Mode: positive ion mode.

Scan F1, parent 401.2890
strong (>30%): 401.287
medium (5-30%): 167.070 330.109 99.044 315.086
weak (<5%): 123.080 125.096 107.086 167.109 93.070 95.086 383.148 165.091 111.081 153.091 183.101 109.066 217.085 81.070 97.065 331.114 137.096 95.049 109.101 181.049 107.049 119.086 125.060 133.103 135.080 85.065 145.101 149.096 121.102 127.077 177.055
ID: Fragments with one fitting formula: 145.101 C11H13+, 137.096 C9H13O+, 125.060 C7H9O2+, 119.086 C9H11+, 111.081 C7H11O+, 109.101 C8H13+, 107.086 C8H11+, 107.049 C7H7O+, 99.044 C5H7O2+, 97.065 C6H9O+, 95.086 C7H11+, 95.049 C6H7O+, 93.070 C7H9+, 85.065 C5H9O+, 81.070 C6H9+. No confident formula. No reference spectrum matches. tR 3.7 min.

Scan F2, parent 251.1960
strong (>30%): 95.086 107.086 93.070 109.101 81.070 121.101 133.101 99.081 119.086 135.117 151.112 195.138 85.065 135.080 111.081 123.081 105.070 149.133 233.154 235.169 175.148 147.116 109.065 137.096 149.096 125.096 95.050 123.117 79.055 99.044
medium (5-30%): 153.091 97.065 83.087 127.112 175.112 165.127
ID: Ranked ion formulas (unconfirmed): C11H27N2O4+, score 0.32. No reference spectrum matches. tR 4.8 min.

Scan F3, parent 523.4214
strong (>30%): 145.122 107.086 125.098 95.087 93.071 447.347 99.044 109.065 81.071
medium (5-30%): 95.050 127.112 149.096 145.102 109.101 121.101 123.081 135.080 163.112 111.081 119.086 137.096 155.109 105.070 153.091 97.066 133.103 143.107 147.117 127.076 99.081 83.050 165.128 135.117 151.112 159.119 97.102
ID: Fragments with one fitting formula: 165.128 C11H17O+, 163.112 C11H15O+, 151.112 C10H15O+, 147.117 C11H15+, 145.122 C8H17O2+, 145.102 C11H13+, 143.107 C8H15O2+, 137.096 C9H13O+, 135.117 C10H15+, 127.112 C8H15O+, 127.076 C7H11O2+, 119.086 C9H11+, 111.081 C7H11O+, 109.101 C8H13+, 109.065 C7H9O+, 107.086 C8H11+, 105.070 C8H9+, 99.081 C6H11O+, 99.044 C5H7O2+, 97.102 C7H13+, 95.050 C6H7O+, 83.050 C5H7O+, 81.071 C6H9+. No confident formula. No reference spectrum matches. tR 4.6 min.

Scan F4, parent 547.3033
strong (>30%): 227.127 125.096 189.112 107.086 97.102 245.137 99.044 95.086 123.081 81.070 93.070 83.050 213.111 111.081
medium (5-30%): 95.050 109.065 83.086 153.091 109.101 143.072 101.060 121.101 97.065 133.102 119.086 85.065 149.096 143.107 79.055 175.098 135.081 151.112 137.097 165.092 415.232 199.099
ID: Fragments with one fitting formula: 151.112 C10H15O+, 143.107 C8H15O2+, 137.097 C9H13O+, 119.086 C9H11+, 111.081 C7H11O+, 109.101 C8H13+, 109.065 C7H9O+, 107.086 C8H11+, 101.060 C5H9O2+, 99.044 C5H7O2+, 97.102 C7H13+, 97.065 C6H9O+, 95.086 C7H11+, 95.050 C6H7O+, 93.070 C7H9+, 85.065 C5H9O+, 83.086 C6H11+, 83.050 C5H7O+, 81.070 C6H9+, 79.055 C6H7+. Ranked ion formulas (unconfirmed): C34H43O6+, score 0.14. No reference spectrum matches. tR 4.5 min.

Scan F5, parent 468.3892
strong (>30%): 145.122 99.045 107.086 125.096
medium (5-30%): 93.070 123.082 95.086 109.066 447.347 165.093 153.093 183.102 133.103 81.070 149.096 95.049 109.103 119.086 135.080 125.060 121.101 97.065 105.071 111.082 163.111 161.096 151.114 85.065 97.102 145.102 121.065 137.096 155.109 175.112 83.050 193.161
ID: Fragments with one fitting formula: 163.111 C11H15O+, 145.122 C8H17O2+, 137.096 C9H13O+, 125.060 C7H9O2+, 121.065 C8H9O+, 119.086 C9H11+, 107.086 C8H11+, 99.045 C5H7O2+, 97.102 C7H13+, 97.065 C6H9O+, 95.086 C7H11+, 95.049 C6H7O+, 93.070 C7H9+, 85.065 C5H9O+, 83.050 C5H7O+, 81.070 C6H9+. No confident formula. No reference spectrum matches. tR 4.1 min.

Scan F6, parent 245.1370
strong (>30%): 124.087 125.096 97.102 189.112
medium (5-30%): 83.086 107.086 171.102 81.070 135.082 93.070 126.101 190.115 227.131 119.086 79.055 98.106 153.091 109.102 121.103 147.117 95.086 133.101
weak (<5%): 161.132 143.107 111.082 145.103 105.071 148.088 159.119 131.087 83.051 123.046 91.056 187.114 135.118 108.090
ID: Fragments with one fitting formula: 171.102 C9H15O3+, 147.117 C11H15+, 124.087 C6H10N3+, 119.086 C9H11+, 109.102 C8H13+, 107.086 C8H11+, 97.102 C7H13+, 95.086 C7H11+, 93.070 C7H9+, 83.086 C6H11+, 81.070 C6H9+, 79.055 C6H7+. No confident formula. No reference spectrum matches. tR 5.0 min.

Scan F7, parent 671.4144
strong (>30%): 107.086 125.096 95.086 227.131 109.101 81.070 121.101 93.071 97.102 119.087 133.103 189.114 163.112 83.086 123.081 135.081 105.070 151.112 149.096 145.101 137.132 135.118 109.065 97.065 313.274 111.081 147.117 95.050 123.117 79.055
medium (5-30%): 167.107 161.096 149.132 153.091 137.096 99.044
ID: Fragments with one fitting formula: 163.112 C11H15O+, 151.112 C10H15O+, 149.132 C11H17+, 147.117 C11H15+, 145.101 C11H13+, 137.132 C10H17+, 137.096 C9H13O+, 123.117 C9H15+, 111.081 C7H11O+, 109.101 C8H13+, 109.065 C7H9O+, 107.086 C8H11+, 105.070 C8H9+, 99.044 C5H7O2+, 97.102 C7H13+, 97.065 C6H9O+, 95.086 C7H11+, 95.050 C6H7O+, 83.086 C6H11+, 81.070 C6H9+, 79.055 C6H7+. No confident formula. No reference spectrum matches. tR 5.1 min.

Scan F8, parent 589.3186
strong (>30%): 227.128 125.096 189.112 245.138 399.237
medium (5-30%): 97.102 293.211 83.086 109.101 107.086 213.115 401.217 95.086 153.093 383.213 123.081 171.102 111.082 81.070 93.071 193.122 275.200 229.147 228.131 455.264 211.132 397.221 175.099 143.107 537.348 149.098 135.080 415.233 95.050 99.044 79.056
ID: Fragments with one fitting formula: 171.102 C9H15O3+, 143.107 C8H15O2+, 109.101 C8H13+, 107.086 C8H11+, 99.044 C5H7O2+, 97.102 C7H13+, 95.086 C7H11+, 95.050 C6H7O+, 83.086 C6H11+, 81.070 C6H9+. No confident formula. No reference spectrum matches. tR 4.8 min.

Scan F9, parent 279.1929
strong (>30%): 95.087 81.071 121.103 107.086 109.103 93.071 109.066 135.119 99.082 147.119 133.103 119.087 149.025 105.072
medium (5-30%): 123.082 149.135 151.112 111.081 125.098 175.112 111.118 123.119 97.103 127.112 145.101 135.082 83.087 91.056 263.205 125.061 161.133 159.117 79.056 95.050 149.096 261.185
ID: Fragments with one fitting formula: 127.112 C8H15O+, 111.081 C7H11O+. No confident formula. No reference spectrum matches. tR 4.7 min.

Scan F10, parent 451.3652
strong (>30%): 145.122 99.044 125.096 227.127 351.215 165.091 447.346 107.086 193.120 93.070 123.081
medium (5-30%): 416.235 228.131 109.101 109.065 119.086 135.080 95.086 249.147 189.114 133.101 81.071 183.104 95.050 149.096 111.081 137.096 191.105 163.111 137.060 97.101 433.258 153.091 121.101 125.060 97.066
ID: Fragments with one fitting formula: 163.111 C11H15O+, 145.122 C8H17O2+, 137.096 C9H13O+, 125.060 C7H9O2+, 119.086 C9H11+, 111.081 C7H11O+, 109.101 C8H13+, 109.065 C7H9O+, 107.086 C8H11+, 99.044 C5H7O2+, 97.101 C7H13+, 95.086 C7H11+, 95.050 C6H7O+, 93.070 C7H9+. No confident formula. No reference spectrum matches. tR 4.1 min.

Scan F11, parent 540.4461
strong (>30%): 145.122 [C8H17O2+] 125.096 107.087 95.086 [C7H11+] 109.101 [C8H13+] 99.044 [C5H7O2+] 81.070 [C6H9+] 97.102 [C7H13+] 93.070 [C7H9+]
medium (5-30%): 143.107 [C8H15O2+] 123.081 153.091 227.131 111.081 [C7H11O+] 109.066 127.113 149.096 121.101 133.101 145.102 [C11H13+] 95.050 [C6H7O+] 135.080 151.112 [C10H15O+] 127.075 [C7H11O2+] 163.112 [C11H15O+] 147.117 [C11H15+] 137.098 97.065 [C6H9O+] 85.065 [C5H9O+] 155.109 447.348 119.086 [C9H11+] 83.050 [C5H7O+] 139.077 189.114 [C12H15NO+•] 409.091
ID: Best ion formula, uncertain: C28H62NO8+. The call may need more than this one scan. Confidence 0.61. tR 4.6 min.

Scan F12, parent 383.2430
strong (>30%): 109.101 [C8H13+] 95.086 [C7H11+]
medium (5-30%): 173.117 [C9H17O3+] 81.070 [C6H9+] 125.096 107.086 [C8H11+] 93.071 119.086 [C9H11+] 99.044 [C5H7O2+] 123.081 111.081 [C7H11O+] 155.107 [C9H15O2+] 83.086 [C6H11+] 137.096 [C9H13O+] 293.210 [C18H29O3+ (C3H6O3 lost)] 121.103 110.105 151.114 91.055 [C7H7+] 79.055 [C6H7+] 95.050 [C6H7O+] 109.066 149.096 99.081 [C6H11O+] 97.065 [C6H9O+] 133.103 85.066 97.102 [C7H13+] 127.112 [C8H15O+] 145.103 105.071 193.125 153.093 189.115 147.119
weak (<5%): 135.118
ID: Best ion formula, uncertain: C21H35O6+. Confidence 0.73. tR 4.8 min.

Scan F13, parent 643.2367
strong (>30%): 167.070 [C9H11O3+] 181.049 [C9H9O4+] 191.070 [C11H11O3+] 417.154 [C22H25O8+]
medium (5-30%): 161.059 [C10H9O2+] 173.060 [C11H9O2+] 184.073 [C9H12O4+•] 418.157 387.143 [C21H23O7+] 125.096 93.071 107.086 [C8H11+] 99.045 95.050 [C6H7O+] 149.096 123.082 225.075 [C11H13O5+] 233.085 205.087 [C12H13O3+] 109.065 [C7H9O+] 385.128 [C21H21O7+] 193.086 [C11H13O3+] 235.096 [C13H15O4+] 263.092 [C14H15O5+] 137.061 168.076 209.080 [C11H13O4+] 131.049 [C9H7O+] 165.091 [C10H13O2+] 105.070 [C8H9+] 83.050 182.053 135.081 95.087 125.062 107.051
ID: C33H39O13+; most likely C33H38O13 as [M+H]+. No structure assigned. Class: Furanoid lignans. Confidence 0.87. tR 3.9 min.

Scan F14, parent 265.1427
strong (>30%): 135.080 247.132 [C15H19O3+ (H2O lost)] 155.047 82.990 187.112 [C13H15O+ (C2H6O3 lost)] 265.146 [precursor] 107.086 [C8H11+] 95.086 [C7H11+] 109.065 [C7H9O+] 99.045 [C5H7O2+] 205.122 [C13H17O2+ (C2H4O2 lost)] 93.070 [C7H9+] 95.050 [C6H7O+] 123.081 81.070 [C6H9+]
medium (5-30%): 119.086 [C9H11+] 101.060 [C5H9O2+] 105.070 [C8H9+] 165.091 [C10H13O2+] 121.101 145.101 [C11H13+] 149.096 249.149 121.065 [C8H9O+] 109.101 [C8H13+] 127.112 [C8H15O+] 147.080 [C10H11O+] 137.096 [C9H13O+] 133.101 229.122 [C15H17O2+ (2 H2O lost)] 163.112 [C11H15O+] 161.132 [C12H17+] 99.081 [C6H11O+] 161.096 [C11H13O+] 147.117 [C11H15+] 83.050 [C5H7O+]
ID: C15H21O4+; most likely C15H20O4 as [M+H]+. No structure assigned. Confidence 0.78. tR 4.5 min.

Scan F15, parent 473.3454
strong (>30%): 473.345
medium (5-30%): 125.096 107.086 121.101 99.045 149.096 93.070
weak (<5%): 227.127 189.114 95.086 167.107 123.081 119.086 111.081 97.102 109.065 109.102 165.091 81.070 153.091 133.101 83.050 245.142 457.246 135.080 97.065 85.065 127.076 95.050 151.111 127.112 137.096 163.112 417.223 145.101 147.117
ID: Fragments with one fitting formula: 163.112 C11H15O+, 147.117 C11H15+, 145.101 C11H13+, 137.096 C9H13O+, 127.112 C8H15O+, 127.076 C7H11O2+, 119.086 C9H11+, 111.081 C7H11O+, 109.102 C8H13+, 109.065 C7H9O+, 107.086 C8H11+, 99.045 C5H7O2+, 97.102 C7H13+, 97.065 C6H9O+, 95.086 C7H11+, 95.050 C6H7O+, 93.070 C7H9+, 85.065 C5H9O+, 83.050 C5H7O+, 81.070 C6H9+. Ranked ion formulas (unconfirmed): C26H49O7+, score 0.19. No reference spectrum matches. tR 4.1 min.

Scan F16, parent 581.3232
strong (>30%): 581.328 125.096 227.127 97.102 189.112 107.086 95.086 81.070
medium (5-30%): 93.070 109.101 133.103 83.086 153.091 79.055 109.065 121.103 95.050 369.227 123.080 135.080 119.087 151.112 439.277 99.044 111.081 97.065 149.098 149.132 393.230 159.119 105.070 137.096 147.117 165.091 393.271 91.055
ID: Fragments with one fitting formula: 151.112 C10H15O+, 149.132 C11H17+, 147.117 C11H15+, 137.096 C9H13O+, 111.081 C7H11O+, 109.101 C8H13+, 109.065 C7H9O+, 107.086 C8H11+, 105.070 C8H9+, 99.044 C5H7O2+, 97.102 C7H13+, 97.065 C6H9O+, 95.086 C7H11+, 95.050 C6H7O+, 93.070 C7H9+, 91.055 C7H7+, 83.086 C6H11+, 81.070 C6H9+, 79.055 C6H7+. No confident formula. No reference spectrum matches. tR 5.0 min.

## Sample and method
Source given for the study: Bike
MS platform: Q Exactive
Study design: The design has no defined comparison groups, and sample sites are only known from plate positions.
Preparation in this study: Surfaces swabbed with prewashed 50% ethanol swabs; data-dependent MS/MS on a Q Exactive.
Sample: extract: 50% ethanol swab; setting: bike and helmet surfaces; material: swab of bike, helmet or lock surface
Project: Wide MS Course Human Habitat Group 1
